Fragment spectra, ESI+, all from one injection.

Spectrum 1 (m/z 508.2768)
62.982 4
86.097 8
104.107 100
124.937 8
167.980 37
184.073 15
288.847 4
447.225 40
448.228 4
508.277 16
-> Small ions: 104.107 C5H14NO+, 86.097 C5H12N+. Often a marker: 104.107 (choline); isomers are possible. tR 6.5 min.

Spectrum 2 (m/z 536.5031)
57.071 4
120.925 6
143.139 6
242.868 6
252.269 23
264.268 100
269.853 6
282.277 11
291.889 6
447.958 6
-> Tentative formulas, best first: C34H66NO3+ 0.57. If right, neutral C34H65NO3, [M+H]+. Assuming C34H66NO3+: fragments: 264.268 C18H34N+, 252.269 C17H34N+, 57.071 C4H9+. tR 10.1 min.

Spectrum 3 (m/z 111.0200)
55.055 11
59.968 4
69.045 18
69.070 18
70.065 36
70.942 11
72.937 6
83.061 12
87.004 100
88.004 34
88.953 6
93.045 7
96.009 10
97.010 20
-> Unknown. tR 8.4 min.

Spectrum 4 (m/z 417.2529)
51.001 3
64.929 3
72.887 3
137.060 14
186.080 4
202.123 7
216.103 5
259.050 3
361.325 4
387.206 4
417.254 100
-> Tentative formulas, best first: C27H33N2O2+ 0.31. tR 8.6 min.

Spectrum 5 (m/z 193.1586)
58.066 10
81.070 10 C6H9+ (C7H12O lost)
91.054 3
95.086 14 C7H11+ (C6H10O lost)
105.070 6 C8H9+ (C5H12O lost)
107.085 12 C8H11+ (C5H10O lost)
109.101 3
111.969 5
119.085 37 C9H11+ (C4H10O lost)
121.101 10 C9H13+ (C4H8O lost)
123.081 3
133.101 29 C10H13+ (C3H8O lost)
135.044 36
135.117 25 C10H15+ (C3H6O lost)
137.096 3
147.117 16 C11H15+ (C2H6O lost)
149.133 4 C11H17+ (C2H4O lost)
175.148 100 C13H19+ (H2O lost)
176.152 3
193.159 38 C13H21O+ (precursor)
-> Likely formula C13H20O ([M+H]+, ion C13H21O+). (p = 0.79). tR 8.4 min.

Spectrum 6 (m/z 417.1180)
79.054 5 C6H7+
131.050 8 C9H7O+
132.057 22 C9H8O+•
133.064 9 C9H9O+
160.053 11 C10H8O2+•
161.060 56 C10H9O2+
165.055 10 C9H9O3+
167.070 34 C9H11O3+
177.055 11 C10H9O3+
179.034 21 C9H7O4+
179.071 13 C10H11O3+
180.079 30 C10H12O3+•
182.094 28 C10H14O3+•
191.070 10 C11H11O3+
192.078 27 C11H12O3+•
193.049 13 C10H9O4+
207.029 52 C10H7O5+
209.045 13 C10H9O5+
210.089 25 C11H14O4+•
219.030 7
221.045 48 C11H9O5+ (C10H12O4 lost)
233.045 11 C12H9O5+ (C9H12O4 lost)
263.055 37 C13H11O6+ (C8H10O3 lost)
399.111 9
410.990 6
417.118 100 C21H21O9+ (precursor)
-> Tentatively Clemiscosin D, COc1cc(C2Oc3c(c(OC)cc4ccc(=O)oc34)OC2CO)cc(OC)c1O or a related isomer (C21H20O9, [M+H]+). (p = 0.52). tR 3.8 min.
Candidates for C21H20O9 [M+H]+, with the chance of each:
Cleomiscosin C, COc1cc(C2Oc3c(OC)cc4ccc(=O)oc4c3OC2CO)cc(OC)c1O 0.14
Clemiscosin D, COc1cc(C2Oc3c(c(OC)cc4ccc(=O)oc34)OC2CO)cc(OC)c1O 0.07
Aleuritin, COc1cc(C2Oc3c(OC)cc4oc(=O)ccc4c3OC2CO)cc(OC)c1O 0.04
not listed 0.75

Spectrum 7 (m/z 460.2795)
165.845 6
176.993 43 C3H7NaO5P+
177.006 6
399.224 11
403.446 6
417.238 100 C19H39NaO6P+ (C2H5N lost)
460.281 10 C21H44NNaO6P+ (precursor)
-> Tentatively the lipid LPE O-16:1 (C21H44NO6P, [M+Na]+). (p = 0.53). tR 6.4 min.

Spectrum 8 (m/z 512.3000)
56.920 5
71.086 12 C5H11+
88.039 49 C3H6NO2+
95.085 7 C7H11+
106.050 14 C3H8NO3+
140.993 6
155.011 26 C3H8O5P+
177.027 7
327.289 100 C20H39O3+ (C3H8NO6P lost)
480.082 7
-> Tentatively the lipid LPS 17:0 (C23H46NO9P, [M+H]+). (p = 0.55). tR 6.4 min.

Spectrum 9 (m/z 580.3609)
53.895 3
55.055 5 C4H7+
57.070 6 C4H9+
60.045 9 C2H6NO+
67.055 9 C5H7+
69.070 19 C5H9+
71.086 5 C5H11+
81.070 10 C6H9+
83.086 25 C6H11+
88.039 100 C3H6NO2+
95.086 9 C7H11+
97.101 7 C7H13+
98.984 18 H4O4P+
106.050 69 C3H8NO3+
109.101 7 C8H13+
121.100 4
123.117 7 C9H15+
155.011 42 C3H8O5P+
173.021 17 C3H10O6P+
321.314 17 C22H41O+
395.352 64 C25H47O3+ (C3H8NO6P lost)
396.356 6
438.713 4
438.838 5
-> Tentatively the lipid LPS 22:1 (C28H54NO9P, [M+H]+). (p = 0.57). tR 7.6 min.

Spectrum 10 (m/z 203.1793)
95.086 31 C7H11+ (C8H12 lost)
105.070 12 C8H9+ (C7H14 lost)
111.968 31
119.085 10 C9H11+ (C6H12 lost)
121.101 11 C9H13+ (C6H10 lost)
133.101 31 C10H13+ (C5H10 lost)
145.066 9
147.117 42 C11H15+ (C4H8 lost)
161.133 28 C12H17+ (C3H6 lost)
203.180 100 C15H23+ (precursor)
-> Likely formula C15H24O ([M+H-H2O]+, ion C15H23+). This scan alone may not settle the call. (p = 0.80). tR 6.3 min.

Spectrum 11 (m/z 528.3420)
60.066 4
86.097 16 C5H12N+
104.107 100 C5H14NO+
104.893 4
177.131 4
194.922 4
197.813 5
427.429 6
469.271 36
-> Probably LPC O-18:2, C26H52NO6P, as [M+Na]+. (p = 0.82). tR 6.5 min.

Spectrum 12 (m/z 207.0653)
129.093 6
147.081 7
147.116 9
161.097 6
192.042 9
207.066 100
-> Ion formula probably C11H11O4+. tR 3.1 min.

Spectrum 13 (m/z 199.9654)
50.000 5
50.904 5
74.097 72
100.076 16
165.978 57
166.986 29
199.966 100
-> Ion formula probably C7H6NS3+. tR 9.2 min.

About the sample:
Source: Mus musculus
Acquired on: Q Exactive
Study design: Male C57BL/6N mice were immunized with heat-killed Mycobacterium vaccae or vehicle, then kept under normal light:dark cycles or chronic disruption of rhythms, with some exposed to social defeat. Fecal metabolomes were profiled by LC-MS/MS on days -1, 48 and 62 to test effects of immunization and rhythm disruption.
Material: feces
Latitude and longitude as deposited: 40.10 N, 107.25 W
Time: day 62
Method: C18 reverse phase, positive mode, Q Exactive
Social defeat: SHC
Setting: chronic disruption of rhythms
Strain: C57BL/6N
Treatment: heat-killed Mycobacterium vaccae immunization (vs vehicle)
Data set: ONR Primary - Stool
